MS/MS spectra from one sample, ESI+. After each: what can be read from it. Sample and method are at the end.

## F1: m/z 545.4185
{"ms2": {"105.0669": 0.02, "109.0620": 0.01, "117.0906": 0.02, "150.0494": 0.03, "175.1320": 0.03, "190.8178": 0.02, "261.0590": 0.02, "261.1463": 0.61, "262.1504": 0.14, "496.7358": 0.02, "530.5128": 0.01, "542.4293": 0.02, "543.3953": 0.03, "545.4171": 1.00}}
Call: Best ion formula, uncertain: C34H57O5+. This scan alone may not settle the call. Eluted at 8.9 min.

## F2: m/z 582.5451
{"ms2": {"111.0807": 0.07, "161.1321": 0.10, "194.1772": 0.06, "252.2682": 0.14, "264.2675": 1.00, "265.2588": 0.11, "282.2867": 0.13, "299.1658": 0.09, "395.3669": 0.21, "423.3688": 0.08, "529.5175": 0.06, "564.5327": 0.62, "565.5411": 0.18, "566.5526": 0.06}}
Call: Probably Cer 36:1;O3, C36H71NO4, as [M+H]+. Eluted at 8.8 min.
Peak formulas, by exact mass: 111.0807 C7H11O+ | 161.1321 C12H17+ | 252.2682 C17H34N+ | 264.2675 C18H34N+ | 529.5175 C33H69O4+ | 564.5327 C36H70NO3+

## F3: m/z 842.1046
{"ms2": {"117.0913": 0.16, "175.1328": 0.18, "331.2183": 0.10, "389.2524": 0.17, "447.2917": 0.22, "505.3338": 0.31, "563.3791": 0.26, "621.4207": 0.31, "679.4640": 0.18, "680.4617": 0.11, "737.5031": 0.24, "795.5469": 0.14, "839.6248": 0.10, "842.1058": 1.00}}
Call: Low-mass fragments fit 117.0913 C6H13O2+. Eluted at 8.9 min.

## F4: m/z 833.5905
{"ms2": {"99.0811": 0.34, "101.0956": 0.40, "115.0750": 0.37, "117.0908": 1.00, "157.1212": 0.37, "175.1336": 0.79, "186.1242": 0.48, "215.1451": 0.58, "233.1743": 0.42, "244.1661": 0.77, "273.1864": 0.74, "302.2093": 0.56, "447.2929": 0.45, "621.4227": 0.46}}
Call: Low-mass fragments fit 117.0908 C6H13O2+, 115.0750 C6H11O2+. Eluted at 8.9 min.

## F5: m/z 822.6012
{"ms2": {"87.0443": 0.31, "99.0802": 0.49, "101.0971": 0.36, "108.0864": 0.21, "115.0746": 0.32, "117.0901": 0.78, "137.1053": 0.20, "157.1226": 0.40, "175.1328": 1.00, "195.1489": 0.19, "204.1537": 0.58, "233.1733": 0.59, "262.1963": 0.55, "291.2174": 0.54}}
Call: Low-mass fragments fit 157.1226 C9H17O2+, 99.0802 C6H11O+, 87.0443 C4H7O2+. Eluted at 9.0 min.

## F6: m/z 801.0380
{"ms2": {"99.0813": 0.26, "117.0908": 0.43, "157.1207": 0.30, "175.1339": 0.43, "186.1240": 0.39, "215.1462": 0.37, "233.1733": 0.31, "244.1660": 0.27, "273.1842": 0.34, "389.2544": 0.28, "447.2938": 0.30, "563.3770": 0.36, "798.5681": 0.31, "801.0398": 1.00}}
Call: Low-mass fragments fit 117.0908 C6H13O2+. Eluted at 8.8 min.

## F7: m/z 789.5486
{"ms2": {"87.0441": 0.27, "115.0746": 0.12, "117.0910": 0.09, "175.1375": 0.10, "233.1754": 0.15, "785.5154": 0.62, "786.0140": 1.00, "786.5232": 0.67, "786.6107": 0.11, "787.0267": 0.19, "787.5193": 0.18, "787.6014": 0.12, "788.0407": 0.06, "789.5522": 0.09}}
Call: Low-mass fragments fit 117.0910 C6H13O2+, 87.0441 C4H7O2+. Eluted at 8.8 min.

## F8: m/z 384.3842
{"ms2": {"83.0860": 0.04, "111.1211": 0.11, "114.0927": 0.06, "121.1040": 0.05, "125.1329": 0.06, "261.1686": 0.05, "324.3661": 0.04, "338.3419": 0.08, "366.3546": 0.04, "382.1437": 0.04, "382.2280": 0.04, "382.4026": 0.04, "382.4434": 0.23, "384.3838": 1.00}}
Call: Best ion formula, uncertain: C24H50NO2+. Eluted at 8.9 min.

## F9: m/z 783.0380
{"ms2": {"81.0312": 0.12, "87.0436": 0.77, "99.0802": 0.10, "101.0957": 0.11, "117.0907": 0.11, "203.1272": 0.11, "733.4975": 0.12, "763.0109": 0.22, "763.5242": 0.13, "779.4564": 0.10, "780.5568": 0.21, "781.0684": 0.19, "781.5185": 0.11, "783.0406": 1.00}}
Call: Low-mass fragments fit 117.0907 C6H13O2+, 99.0802 C6H11O+, 87.0436 C4H7O2+. Eluted at 8.9 min.

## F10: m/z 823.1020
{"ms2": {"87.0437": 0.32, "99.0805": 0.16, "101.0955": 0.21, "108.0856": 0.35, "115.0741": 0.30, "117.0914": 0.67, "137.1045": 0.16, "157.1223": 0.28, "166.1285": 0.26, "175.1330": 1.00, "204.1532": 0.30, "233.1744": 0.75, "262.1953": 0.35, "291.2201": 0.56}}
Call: Low-mass fragments fit 157.1223 C9H17O2+, 117.0914 C6H13O2+, 99.0805 C6H11O+, 87.0437 C4H7O2+. Eluted at 8.9 min.

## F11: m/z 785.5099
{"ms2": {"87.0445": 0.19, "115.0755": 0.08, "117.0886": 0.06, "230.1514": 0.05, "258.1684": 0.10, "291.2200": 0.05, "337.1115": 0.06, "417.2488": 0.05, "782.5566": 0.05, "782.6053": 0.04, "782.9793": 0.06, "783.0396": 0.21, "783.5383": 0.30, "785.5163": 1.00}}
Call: Low-mass fragments fit 115.0755 C6H11O2+, 87.0445 C4H7O2+. Eluted at 8.8 min.

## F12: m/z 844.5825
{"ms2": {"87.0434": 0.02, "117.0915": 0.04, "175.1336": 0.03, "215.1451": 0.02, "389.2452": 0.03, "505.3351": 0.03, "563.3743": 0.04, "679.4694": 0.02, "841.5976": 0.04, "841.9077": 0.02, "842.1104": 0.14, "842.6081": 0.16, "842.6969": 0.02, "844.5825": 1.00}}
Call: Low-mass fragments fit 117.0915 C6H13O2+, 87.0434 C4H7O2+. Eluted at 8.9 min.

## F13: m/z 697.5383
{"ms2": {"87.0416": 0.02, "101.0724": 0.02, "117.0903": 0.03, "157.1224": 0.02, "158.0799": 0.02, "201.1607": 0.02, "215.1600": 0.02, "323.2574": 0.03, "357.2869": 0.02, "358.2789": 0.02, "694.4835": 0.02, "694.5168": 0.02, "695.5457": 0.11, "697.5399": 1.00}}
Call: Best ion formula, uncertain: C42H74NaO6+. Another ion of the same compound would help confirm this. Eluted at 8.9 min.

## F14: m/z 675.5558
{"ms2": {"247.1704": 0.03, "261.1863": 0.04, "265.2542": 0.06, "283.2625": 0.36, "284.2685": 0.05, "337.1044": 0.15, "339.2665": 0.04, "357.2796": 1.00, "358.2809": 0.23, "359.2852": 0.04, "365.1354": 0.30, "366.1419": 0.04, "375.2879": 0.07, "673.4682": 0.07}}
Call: Best ion formula, uncertain: C42H75O6+. Eluted at 8.9 min.
Peak formulas, by exact mass: 283.2625 C18H35O2+ | 339.2665 C24H35O+ | 357.2796 C24H37O2+ | 375.2879 C24H39O3+
Candidates for C42H74O6 [M+H]+, with the chance of each: 0.07 CCCCCCC(O)CCCCCCCCCCC(=O)OC1CCC2(C)C(CCC3C2CC(O)C2(C)C(C(C)CCC(=O)O)CCC32)C1 (in silico) | 0.04 CCCCCCC(O)CCCCCCCCCCC(=O)OC1CCC2(C)C(C1)CC(O)C1C2CCC2(C)C(C(C)CCC(=O)O)CCC12 (in silico) | 0.89 other

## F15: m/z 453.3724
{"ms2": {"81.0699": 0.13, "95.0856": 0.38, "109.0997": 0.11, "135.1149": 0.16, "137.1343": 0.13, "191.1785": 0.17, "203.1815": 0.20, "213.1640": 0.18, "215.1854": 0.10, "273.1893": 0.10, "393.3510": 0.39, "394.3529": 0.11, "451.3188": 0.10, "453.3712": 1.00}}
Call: Composition C31H49O2+; not identified further. Eluted at 8.9 min.

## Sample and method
Sample origin: Homo sapiens
Instrument: maXis
Preparation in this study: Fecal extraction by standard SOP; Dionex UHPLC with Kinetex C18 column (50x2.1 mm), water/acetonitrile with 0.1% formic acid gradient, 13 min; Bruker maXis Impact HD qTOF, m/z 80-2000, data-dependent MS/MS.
Sample: material: feces
Data set: Danone fermentation study
